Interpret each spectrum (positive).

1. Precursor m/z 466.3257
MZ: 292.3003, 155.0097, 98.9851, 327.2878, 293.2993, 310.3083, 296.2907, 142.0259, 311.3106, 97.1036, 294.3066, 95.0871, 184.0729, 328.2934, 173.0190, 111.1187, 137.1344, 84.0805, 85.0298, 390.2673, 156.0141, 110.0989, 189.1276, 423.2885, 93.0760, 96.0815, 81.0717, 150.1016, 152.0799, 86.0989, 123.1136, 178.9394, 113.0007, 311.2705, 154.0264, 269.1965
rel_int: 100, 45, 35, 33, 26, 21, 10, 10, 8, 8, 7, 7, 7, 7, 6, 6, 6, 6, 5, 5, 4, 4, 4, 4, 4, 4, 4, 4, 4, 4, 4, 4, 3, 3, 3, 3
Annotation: Ion C23H49NO6P+, likely [M+H]+ of C23H48NO6P; structure open. This scan alone may not settle the call. Estimated probability 0.92. tR 6.8 min.
Peak formulas, by exact mass: 84.0805 C5H10N+ | 98.9851 H4O4P+ | 142.0259 C2H9NO4P+ | 155.0097 C3H8O5P+ | 184.0729 C5H15NO4P+ | 189.1276 C13H17O+ | 292.3003 C20H38N+ | 327.2878 C20H39O3+ | 423.2885 C21H44O6P+ (C2H5N lost)

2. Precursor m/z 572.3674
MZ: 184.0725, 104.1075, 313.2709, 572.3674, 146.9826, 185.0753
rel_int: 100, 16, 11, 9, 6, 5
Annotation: Tentatively the lipid LPC 22:4 (C30H54NO7P, [M+H]+). Estimated probability 0.52. tR 6.8 min.
Peak formulas, by exact mass: 104.1075 C5H14NO+ | 184.0725 C5H15NO4P+ | 572.3674 C30H55NO7P+ (precursor)

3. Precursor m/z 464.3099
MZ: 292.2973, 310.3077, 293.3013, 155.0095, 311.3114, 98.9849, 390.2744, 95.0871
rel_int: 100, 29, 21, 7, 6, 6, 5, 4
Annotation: Composition C23H47NO6P+; not identified further. This scan alone may not settle the call. tR 6.9 min.

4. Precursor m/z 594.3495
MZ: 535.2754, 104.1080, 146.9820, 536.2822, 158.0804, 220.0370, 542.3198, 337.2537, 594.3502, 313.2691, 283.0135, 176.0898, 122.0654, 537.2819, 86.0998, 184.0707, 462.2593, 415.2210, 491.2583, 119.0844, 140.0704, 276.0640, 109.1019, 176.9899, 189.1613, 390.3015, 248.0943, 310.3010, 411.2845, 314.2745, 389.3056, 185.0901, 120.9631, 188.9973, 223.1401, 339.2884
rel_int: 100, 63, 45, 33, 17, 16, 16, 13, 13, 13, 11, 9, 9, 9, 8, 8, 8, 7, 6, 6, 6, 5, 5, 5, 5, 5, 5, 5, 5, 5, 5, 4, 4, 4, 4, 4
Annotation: Best ion formula, uncertain: C30H54NNaO7P+. Class: Glycerophospholipids. Estimated probability 0.77. tR 6.9 min.
Peak formulas, by exact mass: 104.1080 C5H14NO+ | 109.1019 C8H13+ | 140.0704 C7H10NO2+ | 146.9820 C2H5NaO4P+ | 158.0804 C7H12NO3+ | 389.3056 C25H41O3+ | 390.3015 C24H40NO3+ | 415.2210 C19H37NaO6P+ | 542.3198 C26H50NNaO7P+ (C4H4 lost) | 594.3502 C30H54NNaO7P+ (precursor)

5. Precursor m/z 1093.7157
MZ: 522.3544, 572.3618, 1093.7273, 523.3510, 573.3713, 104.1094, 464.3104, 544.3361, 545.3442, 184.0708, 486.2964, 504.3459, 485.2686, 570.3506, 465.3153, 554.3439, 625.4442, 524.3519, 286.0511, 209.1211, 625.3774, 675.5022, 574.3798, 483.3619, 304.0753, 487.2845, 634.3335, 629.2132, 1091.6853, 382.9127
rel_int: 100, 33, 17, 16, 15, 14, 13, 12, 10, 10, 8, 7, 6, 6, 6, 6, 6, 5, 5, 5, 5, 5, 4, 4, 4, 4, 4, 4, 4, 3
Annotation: Best ion formula, uncertain: C54H108N2NaO14P2+. This ion alone may not settle the call. Much of the strong signal is not assigned to this ion. tR 6.9 min.

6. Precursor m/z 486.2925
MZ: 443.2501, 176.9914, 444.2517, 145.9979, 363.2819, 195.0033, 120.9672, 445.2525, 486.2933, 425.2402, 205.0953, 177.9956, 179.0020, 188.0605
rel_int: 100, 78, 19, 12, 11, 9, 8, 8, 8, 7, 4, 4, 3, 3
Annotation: Composition C23H46NNaO6P+; not identified further. This scan alone may not settle the call. tR 6.9 min.

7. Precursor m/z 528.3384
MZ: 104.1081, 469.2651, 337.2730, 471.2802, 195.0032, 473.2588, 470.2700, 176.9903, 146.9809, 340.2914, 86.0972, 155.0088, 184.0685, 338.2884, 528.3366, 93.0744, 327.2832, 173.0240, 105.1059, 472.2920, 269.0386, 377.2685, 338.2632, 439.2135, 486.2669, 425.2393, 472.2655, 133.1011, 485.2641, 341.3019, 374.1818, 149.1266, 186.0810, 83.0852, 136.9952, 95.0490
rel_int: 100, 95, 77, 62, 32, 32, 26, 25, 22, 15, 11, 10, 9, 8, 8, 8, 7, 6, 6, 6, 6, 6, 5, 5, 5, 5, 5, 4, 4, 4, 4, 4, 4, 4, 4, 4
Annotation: Best ion formula, uncertain: C26H52NNaO6P+. tR 7.0 min.

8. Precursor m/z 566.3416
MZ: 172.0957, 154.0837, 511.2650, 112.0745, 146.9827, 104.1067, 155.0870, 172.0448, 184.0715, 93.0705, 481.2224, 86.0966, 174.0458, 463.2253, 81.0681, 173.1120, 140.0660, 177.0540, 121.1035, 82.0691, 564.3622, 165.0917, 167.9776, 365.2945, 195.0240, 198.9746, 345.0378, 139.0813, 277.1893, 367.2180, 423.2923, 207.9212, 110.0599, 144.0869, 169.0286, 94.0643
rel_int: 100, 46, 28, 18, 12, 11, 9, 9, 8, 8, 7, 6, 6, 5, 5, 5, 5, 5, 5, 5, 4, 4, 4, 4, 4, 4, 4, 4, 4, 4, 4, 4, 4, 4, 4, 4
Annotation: Best ion formula, uncertain: C34H48NO6+. This scan alone may not settle the call. tR 7.0 min.

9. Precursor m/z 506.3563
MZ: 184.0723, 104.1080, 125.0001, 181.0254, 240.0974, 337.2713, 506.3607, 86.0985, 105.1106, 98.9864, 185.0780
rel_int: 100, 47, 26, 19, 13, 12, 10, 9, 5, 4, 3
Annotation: Composition C26H53NO6P+; not identified further. This scan alone may not settle the call. tR 7.0 min.

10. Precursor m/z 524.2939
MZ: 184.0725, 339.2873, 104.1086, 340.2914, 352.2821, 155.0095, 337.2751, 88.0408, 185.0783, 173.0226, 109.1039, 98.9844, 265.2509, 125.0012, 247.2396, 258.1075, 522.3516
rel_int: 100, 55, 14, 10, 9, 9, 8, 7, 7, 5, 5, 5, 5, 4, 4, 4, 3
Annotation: Likely the lipid LPS 18:1 (C24H46NO9P, [M+H]+). This scan alone may not settle the call. Estimated probability 0.71. tR 7.0 min.
Peak formulas, by exact mass: 98.9844 H4O4P+ | 155.0095 C3H8O5P+ | 184.0725 C5H15NO4P+ | 337.2751 C21H37O3+

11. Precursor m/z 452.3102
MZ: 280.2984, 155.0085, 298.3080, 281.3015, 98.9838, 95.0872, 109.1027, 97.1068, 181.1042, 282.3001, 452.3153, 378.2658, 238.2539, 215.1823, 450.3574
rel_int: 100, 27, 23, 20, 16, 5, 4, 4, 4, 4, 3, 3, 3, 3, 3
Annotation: Tentatively the lipid LPE O-17:1 (C22H46NO6P, [M+H]+). This scan alone may not settle the call. Estimated probability 0.55. tR 7.0 min.
Peak formulas, by exact mass: 98.9838 H4O4P+ | 280.2984 C19H38N+ | 452.3153 C22H47NO6P+ (precursor)

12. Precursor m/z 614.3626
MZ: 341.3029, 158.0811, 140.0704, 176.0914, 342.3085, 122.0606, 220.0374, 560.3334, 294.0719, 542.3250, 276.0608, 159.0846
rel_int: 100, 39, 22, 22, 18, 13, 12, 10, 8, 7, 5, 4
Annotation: Best ion formula, uncertain: C28H57NO11P+. This ion alone may not settle the call. tR 7.1 min.

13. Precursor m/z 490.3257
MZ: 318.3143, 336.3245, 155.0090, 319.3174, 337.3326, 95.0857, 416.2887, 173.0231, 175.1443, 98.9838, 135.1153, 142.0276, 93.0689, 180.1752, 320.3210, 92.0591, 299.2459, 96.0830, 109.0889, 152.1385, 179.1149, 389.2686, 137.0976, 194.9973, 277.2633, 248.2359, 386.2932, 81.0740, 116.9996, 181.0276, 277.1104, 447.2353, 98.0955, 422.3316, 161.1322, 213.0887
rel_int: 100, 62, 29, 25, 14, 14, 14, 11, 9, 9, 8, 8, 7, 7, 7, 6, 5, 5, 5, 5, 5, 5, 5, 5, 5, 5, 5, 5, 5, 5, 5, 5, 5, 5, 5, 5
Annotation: Best ion formula, uncertain: C25H49NO6P+. Estimated probability 0.59. tR 7.1 min.
Structure candidates for C25H48NO6P [M+H]+, most likely first: CCCCCCCCC=CCCCCCCCCC#COCC(O)COP(=O)(O)OCCN, p=0.15 | none of these, p=0.85
Peak formulas, by exact mass: 93.0689 C7H9+ | 95.0857 C7H11+ | 98.9838 H4O4P+ | 161.1322 C12H17+ | 180.1752 C12H22N+ | 213.0887 C7H18O5P+ | 318.3143 C22H40N+ | 336.3245 C22H42NO+

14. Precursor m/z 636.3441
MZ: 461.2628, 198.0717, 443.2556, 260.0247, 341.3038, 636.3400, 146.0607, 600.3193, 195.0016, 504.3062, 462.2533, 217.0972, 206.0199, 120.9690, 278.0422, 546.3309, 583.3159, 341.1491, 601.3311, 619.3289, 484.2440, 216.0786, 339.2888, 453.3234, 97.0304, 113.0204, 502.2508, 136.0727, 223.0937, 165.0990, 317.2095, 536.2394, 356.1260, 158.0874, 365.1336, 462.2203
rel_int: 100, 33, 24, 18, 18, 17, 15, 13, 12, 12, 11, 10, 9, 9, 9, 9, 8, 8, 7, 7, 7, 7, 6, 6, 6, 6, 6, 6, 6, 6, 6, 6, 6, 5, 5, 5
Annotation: Best ion formula, uncertain: C28H56NNaO11P+. Estimated probability 0.56. tR 7.1 min.
Peak formulas, by exact mass: 113.0204 C3H6NaO3+ | 120.9690 C2H2O4P+ | 136.0727 C6H11NNaO+ | 146.0607 C9H8NO+ | 206.0199 C4H10NNaO5P+ | 217.0972 C8H19NaO3P+ | 223.0937 C10H16NaO4+ | 341.1491 C15H27NaO5P+ | 341.3038 C21H41O3+ | 365.1336 C13H27NaO8P+ | 443.2556 C21H41NaO6P+ | 453.3234 C26H45O6+ | 461.2628 C21H43NaO7P+ | 462.2203 C19H38NNaO8P+ | 504.3062 C23H48NNaO7P+

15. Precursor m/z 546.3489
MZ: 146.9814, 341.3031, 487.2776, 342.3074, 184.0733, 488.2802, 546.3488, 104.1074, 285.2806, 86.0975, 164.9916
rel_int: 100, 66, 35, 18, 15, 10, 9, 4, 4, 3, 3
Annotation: Likely the lipid LPC 18:0 (C26H54NO7P, [M+Na]+). This scan alone may not settle the call. Estimated probability 0.73. tR 7.1 min.
Peak formulas, by exact mass: 104.1074 C5H14NO+ | 146.9814 C2H5NaO4P+ | 487.2776 C23H45NaO7P+ (C3H9N lost) | 546.3488 C26H54NNaO7P+ (precursor)

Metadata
Source: Mus musculus
Mass spectrometer: maXis 4G
Extract: methanol-water (7:3)
Treatment: vehicle
Material: colon
Study: Bile acids gavage experiment
